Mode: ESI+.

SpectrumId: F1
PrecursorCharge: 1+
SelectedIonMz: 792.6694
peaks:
  184.073: 19  # C9H12O4+•
  252.269: 12  # C17H34N+
  264.268: 100  # C18H34N+
  265.272: 11
  282.279: 12  # C18H36NO+
  612.608: 2
  614.623: 4  # C42H80NO+
  630.619: 3
-> Tentatively the lipid HexCer 42:2;O2 (C48H91NO8, [M+H-H2O]+). Estimated probability 0.69. Elutes at 1399 s.

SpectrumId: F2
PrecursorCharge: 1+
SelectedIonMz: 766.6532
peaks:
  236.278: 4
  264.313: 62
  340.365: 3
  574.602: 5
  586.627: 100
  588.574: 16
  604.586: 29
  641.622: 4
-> The ion is C46H88NO7+. A better scan would help confirm this. Elutes at 1402 s.

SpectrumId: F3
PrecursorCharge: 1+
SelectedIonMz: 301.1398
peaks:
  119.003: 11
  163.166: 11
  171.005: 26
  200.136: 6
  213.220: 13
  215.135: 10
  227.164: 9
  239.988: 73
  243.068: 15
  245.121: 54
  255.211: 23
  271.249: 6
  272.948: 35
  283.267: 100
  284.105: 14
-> Tentative composition C16H22NaO4+. A better scan would help confirm this. Elutes at 1410 s.

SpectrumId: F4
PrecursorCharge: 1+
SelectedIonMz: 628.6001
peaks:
  262.274: 52
  264.236: 24
  280.231: 4
  282.265: 2
  366.350: 2
  411.318: 2
  598.567: 16  # C41H74O2+•
  610.565: 100  # C42H74O2+•
  611.348: 2
-> Ion C42H78NO2+, likely [M+H-H2O]+ of C42H79NO3; structure open. A better scan would help confirm this. Estimated probability 0.92. Elutes at 1410 s.

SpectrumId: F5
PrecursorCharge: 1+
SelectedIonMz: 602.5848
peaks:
  236.232: 2
  250.270: 2
  262.266: 92
  264.220: 3
  280.247: 8
  340.375: 6
  572.549: 17  # C39H72O2+•
  584.536: 100
  585.388: 2
-> The ion is C40H76NO2+. A better scan would help confirm this. Estimated probability 0.98. Elutes at 1411 s.

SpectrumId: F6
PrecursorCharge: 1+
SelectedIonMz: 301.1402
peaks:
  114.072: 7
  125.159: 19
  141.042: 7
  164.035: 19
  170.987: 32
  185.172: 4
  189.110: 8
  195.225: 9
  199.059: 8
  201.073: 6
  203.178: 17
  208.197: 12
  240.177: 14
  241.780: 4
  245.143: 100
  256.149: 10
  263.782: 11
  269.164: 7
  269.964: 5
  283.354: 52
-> Tentative composition C16H22NaO4+. A better scan would help confirm this. Elutes at 1420 s.

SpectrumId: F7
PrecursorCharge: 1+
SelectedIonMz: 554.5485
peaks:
  270.279: 34  # C17H36NO+
  271.282: 5
  283.263: 8  # C18H35O2+
  284.267: 1
  288.290: 2  # C17H38NO2+
  298.310: 11  # C19H40NO+
  299.314: 2
  311.294: 25  # C20H39O2+
  312.298: 4
  554.551: 100  # C35H72NO3+ precursor
-> Tentative composition C35H72NO3+. A better scan would help confirm this. Estimated probability 0.80. Elutes at 1430 s.

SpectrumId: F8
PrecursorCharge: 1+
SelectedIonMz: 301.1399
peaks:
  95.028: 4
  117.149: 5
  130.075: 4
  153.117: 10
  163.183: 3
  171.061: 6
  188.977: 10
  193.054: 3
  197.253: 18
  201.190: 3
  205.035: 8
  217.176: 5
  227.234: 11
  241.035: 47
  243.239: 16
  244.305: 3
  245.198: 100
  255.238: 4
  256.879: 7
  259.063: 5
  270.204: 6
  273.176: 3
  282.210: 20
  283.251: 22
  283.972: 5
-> Tentative composition C16H22NaO4+. A better scan would help confirm this. Elutes at 1431 s.

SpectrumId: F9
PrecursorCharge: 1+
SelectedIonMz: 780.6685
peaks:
  250.243: 5
  264.260: 57
  354.423: 3
  588.556: 5  # C35H74NO5+
  600.564: 100  # C44H72+•
  602.571: 16
  618.558: 29  # C40H74O4+•
  655.603: 8  # C44H79O3+
  656.595: 6
  737.486: 3
-> Ion C47H90NO7+, likely [M+H-H2O]+ of C47H91NO8; structure open. A better scan would help confirm this. Estimated probability 0.91. Elutes at 1432 s.

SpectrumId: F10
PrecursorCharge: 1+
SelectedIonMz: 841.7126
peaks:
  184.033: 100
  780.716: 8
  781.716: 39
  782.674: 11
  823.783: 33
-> Tentative composition C49H98N2O6P+. A better scan would help confirm this. Much of the strong signal is not assigned to this ion. Elutes at 1438 s.

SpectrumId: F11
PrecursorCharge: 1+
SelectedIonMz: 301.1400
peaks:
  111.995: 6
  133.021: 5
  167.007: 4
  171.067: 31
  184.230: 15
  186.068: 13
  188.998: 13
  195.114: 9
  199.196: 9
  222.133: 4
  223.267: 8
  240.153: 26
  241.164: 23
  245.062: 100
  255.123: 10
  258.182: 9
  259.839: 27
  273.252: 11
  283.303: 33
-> Tentative composition C16H22NaO4+. A better scan would help confirm this. Elutes at 1442 s.

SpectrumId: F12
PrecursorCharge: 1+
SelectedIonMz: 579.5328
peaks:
  95.085: 43  # C7H11+
  97.101: 18  # C7H13+
  109.101: 31  # C8H13+
  111.117: 9  # C8H15+
  123.117: 18  # C9H15+
  125.132: 3  # C9H17+
  137.132: 9  # C10H17+
  151.148: 4  # C11H19+
  165.164: 2  # C12H21+
  179.179: 1
  221.226: 3  # C16H29+
  239.237: 13  # C16H31O+
  249.258: 3  # C18H33+
  267.268: 7  # C18H35O+
  327.078: 2
  453.219: 3
  454.309: 1
  579.534: 100  # C37H71O4+ precursor
-> Tentative composition C37H71O4+. Elutes at 1445 s.

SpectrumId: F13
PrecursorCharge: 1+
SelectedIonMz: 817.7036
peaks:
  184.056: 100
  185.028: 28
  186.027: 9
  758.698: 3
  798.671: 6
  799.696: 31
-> Tentative composition C47H96N2O6P+. The selected precursor is its M+2 isotope peak. Elutes at 1448 s.

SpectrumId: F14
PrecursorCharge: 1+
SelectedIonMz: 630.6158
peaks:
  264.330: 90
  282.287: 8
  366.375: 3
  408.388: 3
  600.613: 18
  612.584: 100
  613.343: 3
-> The ion is C42H80NO2+. A better scan would help confirm this. Elutes at 1454 s.

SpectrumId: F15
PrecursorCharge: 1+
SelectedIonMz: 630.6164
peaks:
  264.271: 23
  280.300: 7  # C19H38N+
  368.397: 6
  600.605: 19  # C41H78NO+ (CH2O lost)
  612.580: 100  # C42H76O2+•
  613.349: 4
-> Ion C42H80NO2+, likely [M+H-H2O]+ of C42H81NO3; structure open. A better scan would help confirm this. Estimated probability 0.75. Elutes at 1464 s.

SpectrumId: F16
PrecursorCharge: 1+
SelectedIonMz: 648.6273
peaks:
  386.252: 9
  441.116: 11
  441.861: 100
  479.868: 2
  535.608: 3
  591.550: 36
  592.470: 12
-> The ion is C42H82NO3+. A better scan would help confirm this. Much of the strong signal is not assigned to this ion. Elutes at 1465 s.

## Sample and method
Source: Homo sapiens
Preparation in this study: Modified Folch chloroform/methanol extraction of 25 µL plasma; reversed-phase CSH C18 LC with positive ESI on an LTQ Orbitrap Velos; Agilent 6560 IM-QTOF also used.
Material: plasma
Extract: modified Folch chloroform/methanol
Method: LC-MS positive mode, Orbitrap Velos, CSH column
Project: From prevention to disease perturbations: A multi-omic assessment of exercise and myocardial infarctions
